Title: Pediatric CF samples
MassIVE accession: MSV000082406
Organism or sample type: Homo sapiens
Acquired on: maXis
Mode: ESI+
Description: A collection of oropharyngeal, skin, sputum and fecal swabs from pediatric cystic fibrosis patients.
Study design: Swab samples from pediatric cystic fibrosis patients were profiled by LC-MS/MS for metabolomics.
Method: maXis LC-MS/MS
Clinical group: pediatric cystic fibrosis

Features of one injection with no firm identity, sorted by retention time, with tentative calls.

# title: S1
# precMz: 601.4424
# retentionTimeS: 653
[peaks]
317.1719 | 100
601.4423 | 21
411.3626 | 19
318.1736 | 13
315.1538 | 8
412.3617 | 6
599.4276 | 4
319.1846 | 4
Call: Tentative composition C37H61O6+. A better scan would help confirm this.

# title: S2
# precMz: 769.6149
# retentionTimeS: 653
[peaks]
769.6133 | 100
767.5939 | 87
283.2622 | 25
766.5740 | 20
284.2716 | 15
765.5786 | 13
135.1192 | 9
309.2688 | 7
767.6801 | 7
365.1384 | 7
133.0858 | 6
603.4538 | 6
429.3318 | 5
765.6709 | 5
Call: Tentative composition C43H86NaO9+. Another ion of the same compound would help confirm this.

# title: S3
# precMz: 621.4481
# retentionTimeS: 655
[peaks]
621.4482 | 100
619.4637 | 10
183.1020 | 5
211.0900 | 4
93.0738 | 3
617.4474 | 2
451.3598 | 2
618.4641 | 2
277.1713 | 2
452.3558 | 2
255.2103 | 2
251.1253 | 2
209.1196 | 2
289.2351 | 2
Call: Tentative composition C38H62NaO5+. Another ion of the same compound would help confirm this.

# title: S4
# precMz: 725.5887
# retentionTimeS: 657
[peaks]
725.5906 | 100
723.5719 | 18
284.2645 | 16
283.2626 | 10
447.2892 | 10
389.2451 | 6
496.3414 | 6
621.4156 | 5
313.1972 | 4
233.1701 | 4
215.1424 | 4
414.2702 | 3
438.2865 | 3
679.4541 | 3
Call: Tentative composition C41H82NaO8+. Another ion of the same compound would help confirm this.

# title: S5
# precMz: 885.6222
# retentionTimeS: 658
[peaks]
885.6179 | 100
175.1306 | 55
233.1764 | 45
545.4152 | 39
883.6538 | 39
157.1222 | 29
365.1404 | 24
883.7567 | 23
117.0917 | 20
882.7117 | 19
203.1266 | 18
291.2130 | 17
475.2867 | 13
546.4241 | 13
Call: Low-mass fragments fit 157.1222 C9H17O2+. No confident formula. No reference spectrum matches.

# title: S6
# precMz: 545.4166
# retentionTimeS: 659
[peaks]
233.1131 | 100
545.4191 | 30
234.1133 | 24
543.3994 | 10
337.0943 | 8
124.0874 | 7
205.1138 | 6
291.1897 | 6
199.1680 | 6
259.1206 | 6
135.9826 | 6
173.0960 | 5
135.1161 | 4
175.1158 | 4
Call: C32H58NaO5+; most likely C32H58O5 as [M+Na]+. No structure assigned. A better scan would help confirm this.
Fragment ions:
135.1161 C10H15+
173.0960 C12H13O+
199.1680 C12H23O2+
233.1131 C12H18NaO3+
545.4191 C32H58NaO5+ precursor

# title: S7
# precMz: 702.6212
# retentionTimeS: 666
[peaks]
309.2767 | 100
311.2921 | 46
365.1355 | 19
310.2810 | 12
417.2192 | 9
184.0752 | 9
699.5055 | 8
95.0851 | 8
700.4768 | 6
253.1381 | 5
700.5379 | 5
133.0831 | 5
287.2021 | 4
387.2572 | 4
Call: Tentative composition C41H84NO7+. Another ion of the same compound would help confirm this.
Fragment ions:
95.0851 C7H11+
309.2767 C20H37O2+
311.2921 C20H39O2+

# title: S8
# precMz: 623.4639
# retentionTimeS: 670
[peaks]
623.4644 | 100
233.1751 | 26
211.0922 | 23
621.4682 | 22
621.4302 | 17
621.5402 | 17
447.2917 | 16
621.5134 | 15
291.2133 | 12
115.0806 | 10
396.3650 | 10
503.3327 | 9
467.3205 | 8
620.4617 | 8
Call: Tentative composition C38H64NaO5+. Another ion of the same compound would help confirm this.

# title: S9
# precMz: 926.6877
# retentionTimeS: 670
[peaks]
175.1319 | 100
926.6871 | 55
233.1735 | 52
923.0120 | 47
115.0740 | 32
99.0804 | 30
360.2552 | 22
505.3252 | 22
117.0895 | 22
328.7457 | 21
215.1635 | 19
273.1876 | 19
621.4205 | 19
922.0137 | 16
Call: Low-mass fragments fit 99.0804 C6H11O+. No confident formula. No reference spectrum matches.

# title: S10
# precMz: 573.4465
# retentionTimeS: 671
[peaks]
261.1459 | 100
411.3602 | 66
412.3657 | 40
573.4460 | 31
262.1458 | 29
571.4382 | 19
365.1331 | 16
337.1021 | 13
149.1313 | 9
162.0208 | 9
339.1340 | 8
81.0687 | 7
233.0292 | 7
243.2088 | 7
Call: Tentative composition C36H61O5+. A better scan would help confirm this.

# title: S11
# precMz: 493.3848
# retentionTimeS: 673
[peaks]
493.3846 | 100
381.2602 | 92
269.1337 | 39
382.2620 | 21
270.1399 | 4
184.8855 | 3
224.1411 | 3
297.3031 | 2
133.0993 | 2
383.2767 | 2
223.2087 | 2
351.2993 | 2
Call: C28H54NaO5+; most likely C28H54O5 as [M+Na]+. No structure assigned. A better scan would help confirm this.
Fragment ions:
269.1337 C12H22NaO5+
381.2602 C20H38NaO5+
493.3846 C28H54NaO5+ precursor

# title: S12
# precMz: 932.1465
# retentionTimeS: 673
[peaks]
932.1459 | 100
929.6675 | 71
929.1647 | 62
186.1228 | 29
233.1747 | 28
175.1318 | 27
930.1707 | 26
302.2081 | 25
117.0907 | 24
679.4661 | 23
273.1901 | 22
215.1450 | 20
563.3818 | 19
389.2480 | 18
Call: Low-mass fragments fit 117.0907 C6H13O2+. No confident formula. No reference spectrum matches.

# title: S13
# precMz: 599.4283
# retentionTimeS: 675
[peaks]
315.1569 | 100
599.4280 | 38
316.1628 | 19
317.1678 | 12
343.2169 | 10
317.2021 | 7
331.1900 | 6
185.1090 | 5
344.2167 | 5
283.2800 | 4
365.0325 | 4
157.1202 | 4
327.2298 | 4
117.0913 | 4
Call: C37H59O6+; most likely C37H58O6 as [M+H]+. No structure assigned.
Ranked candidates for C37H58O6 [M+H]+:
Hericenone G, CCCCCCCCCCCCCCCCCC(=O)OCc1cc(OC)c2c(c1C=O)OC(C)(CC(=O)C=C(C)C)CC2 0.30
Hericenone D, CCCCCCCCCCCCCCCCCC(=O)OCc1cc(OC)c(CC=C(C)CC(=O)C=C(C)C)c(O)c1C=O 0.30
none of these 0.40
Fragment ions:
315.1569 C19H23O4+
327.2298 C22H31O2+
331.1900 C20H27O4+
599.4280 C37H59O6+ precursor

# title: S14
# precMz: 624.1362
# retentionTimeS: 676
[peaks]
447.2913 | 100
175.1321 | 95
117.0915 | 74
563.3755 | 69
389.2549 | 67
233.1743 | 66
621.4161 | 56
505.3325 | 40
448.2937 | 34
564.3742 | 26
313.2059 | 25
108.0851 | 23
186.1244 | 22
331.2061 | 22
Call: Low-mass fragments fit 117.0915 C6H13O2+. No confident formula. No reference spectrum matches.

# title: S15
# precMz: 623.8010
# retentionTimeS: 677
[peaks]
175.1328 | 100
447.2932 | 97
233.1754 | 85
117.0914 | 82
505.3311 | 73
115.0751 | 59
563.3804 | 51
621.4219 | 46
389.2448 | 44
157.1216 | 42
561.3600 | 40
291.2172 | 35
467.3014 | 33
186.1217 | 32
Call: Low-mass fragments fit 117.0914 C6H13O2+, 115.0751 C6H11O2+. No confident formula. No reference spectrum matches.

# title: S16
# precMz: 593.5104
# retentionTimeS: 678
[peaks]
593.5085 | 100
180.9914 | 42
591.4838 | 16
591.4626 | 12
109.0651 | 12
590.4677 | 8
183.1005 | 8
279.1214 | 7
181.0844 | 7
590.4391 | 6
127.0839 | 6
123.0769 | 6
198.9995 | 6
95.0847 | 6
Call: Tentative composition C35H70NaO5+. Another ion of the same compound would help confirm this.

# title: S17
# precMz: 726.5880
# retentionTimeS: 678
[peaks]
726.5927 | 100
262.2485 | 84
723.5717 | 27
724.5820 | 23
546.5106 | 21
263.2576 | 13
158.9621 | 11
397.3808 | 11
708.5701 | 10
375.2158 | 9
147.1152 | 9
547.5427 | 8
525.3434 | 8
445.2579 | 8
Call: The ion is C42H80NO8+. A better scan would help confirm this.

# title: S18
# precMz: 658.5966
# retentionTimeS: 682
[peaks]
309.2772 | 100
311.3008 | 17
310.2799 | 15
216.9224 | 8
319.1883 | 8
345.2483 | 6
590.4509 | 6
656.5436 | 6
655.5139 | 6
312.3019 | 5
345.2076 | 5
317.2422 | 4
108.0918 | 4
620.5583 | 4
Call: Candidate ion formulas, none certain: C39H80NO6+ (46% of fragment height). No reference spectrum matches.

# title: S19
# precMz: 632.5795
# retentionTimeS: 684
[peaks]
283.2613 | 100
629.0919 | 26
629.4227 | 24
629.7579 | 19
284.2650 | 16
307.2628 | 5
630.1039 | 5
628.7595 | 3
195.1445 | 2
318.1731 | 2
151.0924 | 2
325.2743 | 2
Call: Tentative composition C37H78NO6+.
Ranked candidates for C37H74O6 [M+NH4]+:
CCCCCCCCCCCCCCCC(=O)OCCOCCOCCOCCOCCCCCCCCCCCCC 0.49
none of these 0.51
Fragment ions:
283.2613 C18H35O2+
307.2628 C20H35O2+

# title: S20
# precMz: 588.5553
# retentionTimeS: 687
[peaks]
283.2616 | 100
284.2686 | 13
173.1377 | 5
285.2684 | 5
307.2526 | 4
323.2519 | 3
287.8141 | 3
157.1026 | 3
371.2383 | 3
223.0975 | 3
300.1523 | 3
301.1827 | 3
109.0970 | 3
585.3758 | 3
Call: C35H74NO5+; most likely C35H70O5 as [M+NH4]+. No structure assigned.
Ranked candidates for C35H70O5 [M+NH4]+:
2-[2-(2-tridecoxyethoxy)ethoxy]ethyl hexadecanoate, CCCCCCCCCCCCCCCC(=O)OCCOCCOCCOCCCCCCCCCCCCC 0.52
none of these 0.48
Fragment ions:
283.2616 C18H35O2+

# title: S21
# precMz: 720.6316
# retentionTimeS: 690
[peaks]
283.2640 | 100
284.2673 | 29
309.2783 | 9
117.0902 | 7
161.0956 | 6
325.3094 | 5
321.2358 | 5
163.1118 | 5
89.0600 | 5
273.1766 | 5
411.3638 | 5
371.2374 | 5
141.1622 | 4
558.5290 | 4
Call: Tentative composition C41H86NO8+. A better scan would help confirm this.

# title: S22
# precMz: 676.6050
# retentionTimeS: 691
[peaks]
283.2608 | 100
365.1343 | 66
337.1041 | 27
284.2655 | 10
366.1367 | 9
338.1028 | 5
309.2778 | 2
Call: Tentative composition C39H82NO7+.

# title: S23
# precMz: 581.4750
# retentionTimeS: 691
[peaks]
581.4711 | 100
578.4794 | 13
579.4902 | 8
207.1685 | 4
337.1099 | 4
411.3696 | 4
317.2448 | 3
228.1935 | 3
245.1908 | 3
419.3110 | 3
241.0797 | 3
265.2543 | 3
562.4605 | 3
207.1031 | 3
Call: Tentative composition C33H66NaO6+. Another ion of the same compound would help confirm this.

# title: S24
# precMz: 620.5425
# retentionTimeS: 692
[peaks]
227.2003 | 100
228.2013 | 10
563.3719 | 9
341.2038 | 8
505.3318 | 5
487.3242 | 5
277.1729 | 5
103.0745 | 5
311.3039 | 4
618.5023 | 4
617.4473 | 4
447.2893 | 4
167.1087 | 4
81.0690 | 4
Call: Tentatively CCCCCCCCCCCCCOCCOCCOCCOCCOCCOC(=O)CCCCCCCCCCC or a related isomer (C35H70O7, [M+NH4]+). A better scan would help confirm this.
Ranked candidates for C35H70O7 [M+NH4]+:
CCCCCCCCCCCCCOCCOCCOCCOCCOCCOC(=O)CCCCCCCCCCC 0.52
none of these 0.48
Fragment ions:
81.0690 C6H9+
103.0745 C5H11O2+
227.2003 C14H27O2+

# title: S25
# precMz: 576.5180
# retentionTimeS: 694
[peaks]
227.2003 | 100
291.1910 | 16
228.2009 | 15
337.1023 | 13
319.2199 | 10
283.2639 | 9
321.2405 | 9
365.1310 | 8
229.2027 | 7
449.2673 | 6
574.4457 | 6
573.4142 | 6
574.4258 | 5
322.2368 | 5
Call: Tentatively 2-[2-[2-(2-tridecoxyethoxy)ethoxy]ethoxy]ethyl dodecanoate, CCCCCCCCCCCCCOCCOCCOCCOCCOC(=O)CCCCCCCCCCC or a related isomer (C33H66O6, [M+NH4]+). Likely class: Fatty Acyls. A better scan would help confirm this.
Ranked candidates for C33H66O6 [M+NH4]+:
2-[2-[2-(2-tridecoxyethoxy)ethoxy]ethoxy]ethyl dodecanoate, CCCCCCCCCCCCCOCCOCCOCCOCCOC(=O)CCCCCCCCCCC 0.50
none of these 0.50
Fragment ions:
227.2003 C14H27O2+

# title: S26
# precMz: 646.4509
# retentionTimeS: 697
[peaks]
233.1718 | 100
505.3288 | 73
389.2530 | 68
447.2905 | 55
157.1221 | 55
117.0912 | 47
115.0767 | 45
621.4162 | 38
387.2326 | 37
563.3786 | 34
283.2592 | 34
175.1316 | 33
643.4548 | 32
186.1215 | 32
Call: Low-mass fragments fit 157.1221 C9H17O2+, 117.0912 C6H13O2+. No confident formula. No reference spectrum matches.

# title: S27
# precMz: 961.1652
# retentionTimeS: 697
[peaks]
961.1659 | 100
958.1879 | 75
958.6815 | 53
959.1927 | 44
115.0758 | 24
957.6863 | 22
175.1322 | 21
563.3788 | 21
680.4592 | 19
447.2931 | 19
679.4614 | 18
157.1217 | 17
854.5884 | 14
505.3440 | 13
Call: Low-mass fragments fit 115.0758 C6H11O2+. No confident formula. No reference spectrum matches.

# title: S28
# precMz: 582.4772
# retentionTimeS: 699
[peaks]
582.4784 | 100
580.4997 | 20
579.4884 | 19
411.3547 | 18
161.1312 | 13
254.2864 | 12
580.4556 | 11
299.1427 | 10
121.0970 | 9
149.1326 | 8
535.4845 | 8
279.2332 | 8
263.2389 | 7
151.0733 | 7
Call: Low-mass fragments fit 161.1312 C12H17+, 149.1326 C11H17+, 121.0970 C4H13N2O2+. No confident formula. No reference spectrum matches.

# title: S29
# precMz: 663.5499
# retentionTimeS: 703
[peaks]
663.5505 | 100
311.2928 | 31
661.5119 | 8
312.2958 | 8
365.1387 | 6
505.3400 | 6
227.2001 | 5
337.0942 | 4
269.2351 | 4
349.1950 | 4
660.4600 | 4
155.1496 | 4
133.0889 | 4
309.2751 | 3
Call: Tentative composition C41H75O6+. A better scan would help confirm this.
